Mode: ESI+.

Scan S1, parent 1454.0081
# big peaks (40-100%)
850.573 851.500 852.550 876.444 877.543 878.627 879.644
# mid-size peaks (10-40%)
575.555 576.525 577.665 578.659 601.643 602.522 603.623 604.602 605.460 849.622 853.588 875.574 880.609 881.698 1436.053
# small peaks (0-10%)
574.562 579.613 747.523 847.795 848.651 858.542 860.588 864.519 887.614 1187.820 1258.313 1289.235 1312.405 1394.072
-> Ion formula probably C81H147O17P2+. Another ion of the same compound would help confirm this. Some main peaks are unassigned, so the spectrum may be mixed. Eluted at 64.9 min.

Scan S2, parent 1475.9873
# big peaks (40-100%)
274.969 [C3H10NaO9P2+] 601.518
# mid-size peaks (10-40%)
256.958 [C3H8NaO8P2+]
# small peaks (0-10%)
95.085 [C7H11+] 109.101 [C8H13+] 135.117 176.992 263.237 [C18H31O+] 265.252 [C18H33O+] 599.501 603.534 875.479
-> Ion formula probably C81H146NaO17P2+. Likely class: Glycerophospholipids. (p = 0.71). Eluted at 65.0 min.

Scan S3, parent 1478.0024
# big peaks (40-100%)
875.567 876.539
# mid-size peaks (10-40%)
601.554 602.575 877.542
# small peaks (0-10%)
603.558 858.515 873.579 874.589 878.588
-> Ion formula probably C81H148NaO17P2+. A better scan would help confirm this. Some main peaks are unassigned, so the spectrum may be mixed. Eluted at 65.0 min.

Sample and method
Source: Homo sapiens
MS platform: LTQ Orbitrap Velos
Sample: method: lipidomics LC-MS/MS, positive mode, C18 column, LTQ Orbitrap Velos; time: 36 h; treatment: pandemic H1N1 influenza virus (Cal04); material: cultured lung cells, lipid extract; extract: MPLEx chloroform/methanol, organic phase (lipids); strain: Calu-3
Dataset: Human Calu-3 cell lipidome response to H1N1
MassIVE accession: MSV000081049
